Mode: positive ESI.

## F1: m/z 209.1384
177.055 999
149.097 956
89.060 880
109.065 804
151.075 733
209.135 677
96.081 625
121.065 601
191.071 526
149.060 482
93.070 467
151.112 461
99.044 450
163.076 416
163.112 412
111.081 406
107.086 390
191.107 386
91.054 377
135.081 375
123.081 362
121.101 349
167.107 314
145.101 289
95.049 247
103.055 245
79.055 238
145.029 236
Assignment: Peaks explained: 121.065 C8H9O+, 109.065 C7H9O+, 89.060 C4H9O2+. Composition C9H21O5+; not identified further. Eluted at 51 s.

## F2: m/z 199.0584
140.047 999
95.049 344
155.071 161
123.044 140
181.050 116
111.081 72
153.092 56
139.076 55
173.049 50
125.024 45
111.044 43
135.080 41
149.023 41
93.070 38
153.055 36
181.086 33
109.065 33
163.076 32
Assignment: Tentative composition C7H12NaO5+. The call may need more than this one scan. Eluted at 53 s.

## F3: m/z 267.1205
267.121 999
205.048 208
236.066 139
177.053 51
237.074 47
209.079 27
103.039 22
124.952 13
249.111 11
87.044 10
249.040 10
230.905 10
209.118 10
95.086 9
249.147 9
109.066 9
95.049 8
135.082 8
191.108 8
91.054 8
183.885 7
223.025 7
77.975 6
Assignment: Tentative composition C12H20NaO5+. This scan alone may not settle the call. Eluted at 53 s.

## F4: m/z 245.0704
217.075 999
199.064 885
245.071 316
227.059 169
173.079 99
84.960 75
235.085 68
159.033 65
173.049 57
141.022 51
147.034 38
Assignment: Reads as metal adduct ion. Eluted at 55 s.

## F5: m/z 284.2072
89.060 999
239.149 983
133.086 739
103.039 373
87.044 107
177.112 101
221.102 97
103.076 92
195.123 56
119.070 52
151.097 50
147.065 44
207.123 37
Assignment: Precursor loses C2H7N to 239.149. Peaks explained: 239.149 C10H23O6+, 103.039 C4H7O3+, 89.060 C4H9O2+. C12H30NO6+; most likely C12H26O6 as [M+NH4]+. No structure assigned. Eluted at 60 s.

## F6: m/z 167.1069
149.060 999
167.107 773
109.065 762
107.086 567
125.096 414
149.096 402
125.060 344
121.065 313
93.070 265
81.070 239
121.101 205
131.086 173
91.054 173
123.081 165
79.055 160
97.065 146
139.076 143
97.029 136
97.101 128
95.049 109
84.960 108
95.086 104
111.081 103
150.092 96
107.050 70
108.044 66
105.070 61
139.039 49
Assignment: Precursor loses H2O to 149.096, C2H2O to 125.096, C3H6 to 125.060, C2H4O2 to 107.086. Peaks explained: 149.096 C10H13O+, 125.096 C8H13O+, 125.060 C7H9O2+, 121.065 C8H9O+, 109.065 C7H9O+, 107.086 C8H11+. C10H15O2+; most likely C10H14O2 as [M+H]+. No structure assigned. Eluted at 62 s.

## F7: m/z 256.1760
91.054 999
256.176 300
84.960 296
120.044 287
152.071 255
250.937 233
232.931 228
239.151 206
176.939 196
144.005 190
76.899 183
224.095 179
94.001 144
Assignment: Composition C10H26NO6+; not identified further. This scan alone may not settle the call. Eluted at 65 s.

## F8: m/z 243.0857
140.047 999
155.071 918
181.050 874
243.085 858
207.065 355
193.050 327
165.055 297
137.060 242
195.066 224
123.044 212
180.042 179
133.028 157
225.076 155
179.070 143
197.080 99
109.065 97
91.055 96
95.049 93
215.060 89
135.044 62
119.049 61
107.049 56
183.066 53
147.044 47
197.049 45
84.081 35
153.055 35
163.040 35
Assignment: Precursor loses H2O to 225.076, 2 H2O to 207.065, CH2O2 + H2O to 179.070. Low-mass fragments fit 155.071 C8H11O3+, 123.044 C7H7O2+, 109.065 C7H9O+, 95.049 C6H7O+, 91.055 C7H7+. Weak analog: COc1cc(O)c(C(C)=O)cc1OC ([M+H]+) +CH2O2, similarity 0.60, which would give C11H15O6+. Eluted at 66 s.

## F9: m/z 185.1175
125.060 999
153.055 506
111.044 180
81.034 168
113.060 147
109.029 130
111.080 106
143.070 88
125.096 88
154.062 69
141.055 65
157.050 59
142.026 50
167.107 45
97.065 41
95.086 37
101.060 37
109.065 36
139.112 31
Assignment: C10H17O3+; most likely C10H16O3 as [M+H]+. No structure assigned. Eluted at 69 s.

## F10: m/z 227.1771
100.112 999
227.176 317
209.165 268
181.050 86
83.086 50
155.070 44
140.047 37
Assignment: [M+H]+ of C12H22N2O2; best candidate, uncertain: 1,8-diazacyclotetradecane-2,7-dione, O=C1CCCCC(=O)NCCCCCCN1. Eluted at 74 s.
Structure candidates for C12H22N2O2 [M+H]+, most likely first: 1,8-diazacyclotetradecane-2,7-dione, O=C1CCCCC(=O)NCCCCCCN1, p=63%; not listed, p=37%

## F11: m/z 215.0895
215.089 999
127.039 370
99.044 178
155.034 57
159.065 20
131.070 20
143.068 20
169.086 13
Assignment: Tentative composition C8H16NaO5+. Another ion of the same compound would help confirm this. Eluted at 74 s.

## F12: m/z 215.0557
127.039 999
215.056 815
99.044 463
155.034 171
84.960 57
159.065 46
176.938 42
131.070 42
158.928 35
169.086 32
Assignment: Precursor loses C2H4O2 to 155.034. Main product ions: 127.039 C6H7O3+, 99.044 C5H7O2+. C9H11O6+; most likely C9H10O6 as [M+H]+. No structure assigned. Eluted at 79 s.
Structure candidates for C9H10O6 [M+H]+, most likely first: COC(=O)C=C1OC(=O)C(OC)=C1OC (in silico), p=10%; dimethyl 4,5-dioxocyclopentane-1,3-dicarboxylate, COC(=O)C1CC(C(=O)OC)C(=O)C1=O, p=3%; COC(=O)c1ccc(C(O)C(=O)OC)o1, p=3%; not listed, p=84%

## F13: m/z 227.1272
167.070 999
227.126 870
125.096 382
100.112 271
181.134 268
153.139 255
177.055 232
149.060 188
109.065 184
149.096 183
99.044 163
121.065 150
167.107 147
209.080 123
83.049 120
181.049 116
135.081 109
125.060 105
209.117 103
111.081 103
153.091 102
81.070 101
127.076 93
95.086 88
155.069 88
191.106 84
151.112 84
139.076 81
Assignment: Precursor loses H2O to 209.117, C2H4O2 to 167.107, C6H10O4 to 81.070. Low-mass fragments fit 153.139 C9H17N2+, 149.096 C10H13O+, 125.096 C8H13O+, 109.065 C7H9O+, 99.044 C5H7O2+. Eluted at 94 s.

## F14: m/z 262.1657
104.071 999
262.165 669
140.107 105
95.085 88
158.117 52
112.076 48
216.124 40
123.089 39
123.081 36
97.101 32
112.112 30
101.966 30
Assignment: C12H24NO5+; most likely C12H23NO5 as [M+H]+. No structure assigned. Eluted at 94 s.

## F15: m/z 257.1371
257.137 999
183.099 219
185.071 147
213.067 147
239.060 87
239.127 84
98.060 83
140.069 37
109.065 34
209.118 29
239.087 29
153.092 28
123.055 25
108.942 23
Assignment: Precursor loses H2O to 239.127. Tentative composition C11H22NaO5+. This scan alone may not settle the call. Eluted at 96 s.

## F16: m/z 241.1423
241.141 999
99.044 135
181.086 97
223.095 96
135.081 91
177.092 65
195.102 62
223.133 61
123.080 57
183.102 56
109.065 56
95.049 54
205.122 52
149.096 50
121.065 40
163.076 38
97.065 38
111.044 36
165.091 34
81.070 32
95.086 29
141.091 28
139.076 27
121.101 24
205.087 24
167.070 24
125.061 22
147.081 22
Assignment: Low-mass fragments fit 135.081 C9H11O+, 123.080 C8H11O+, 109.065 C7H9O+, 99.044 C5H7O2+, 95.049 C6H7O+. Eluted at 97 s.

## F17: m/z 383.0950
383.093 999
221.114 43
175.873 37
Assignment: Tentative composition C15H20NaO10+. This scan alone may not settle the call. Eluted at 97 s.

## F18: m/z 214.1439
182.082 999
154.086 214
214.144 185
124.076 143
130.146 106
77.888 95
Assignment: C11H20NO3+; most likely C11H19NO3 as [M+H]+. No structure assigned. Eluted at 100 s.

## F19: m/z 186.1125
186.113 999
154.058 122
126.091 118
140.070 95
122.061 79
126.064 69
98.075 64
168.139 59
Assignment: Precursor loses C2H6O to 140.070, C2H4O2 to 126.091. Tentative composition C9H16NO3+. Eluted at 100 s.

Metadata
Study organism: Homo sapiens
Acquired on: Q Exactive
Preparation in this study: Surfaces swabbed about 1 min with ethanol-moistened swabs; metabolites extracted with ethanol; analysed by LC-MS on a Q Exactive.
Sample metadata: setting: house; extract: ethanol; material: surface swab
Study: Homechem LCMS data
